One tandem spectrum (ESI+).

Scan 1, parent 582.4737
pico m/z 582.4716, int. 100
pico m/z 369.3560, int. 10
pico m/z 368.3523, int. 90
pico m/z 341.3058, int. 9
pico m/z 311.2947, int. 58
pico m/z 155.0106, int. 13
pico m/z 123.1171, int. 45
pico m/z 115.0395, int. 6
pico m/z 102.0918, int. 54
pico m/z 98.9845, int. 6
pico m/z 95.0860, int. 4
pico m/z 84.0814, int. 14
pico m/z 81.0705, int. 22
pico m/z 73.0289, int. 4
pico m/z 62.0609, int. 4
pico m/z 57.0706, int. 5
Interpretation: Tentative composition C34H64NO6+. A better scan would help confirm this. Confidence 0.89. Elutes at 13.5 min.
Peaks:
  57.0706 C4H9+
  62.0609 C2H8NO+
  73.0289 C3H5O2+
  81.0705 C6H9+
  84.0814 C5H10N+
  95.0860 C7H11+
  102.0918 C5H12NO+
  115.0395 C5H7O3+
  123.1171 C9H15+
  311.2947 C20H39O2+
  341.3058 C21H41O3+
  582.4716 C34H64NO6+ precursor

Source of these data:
Species: Homo sapiens
Mass spectrometer: Q-Exactive MS
Study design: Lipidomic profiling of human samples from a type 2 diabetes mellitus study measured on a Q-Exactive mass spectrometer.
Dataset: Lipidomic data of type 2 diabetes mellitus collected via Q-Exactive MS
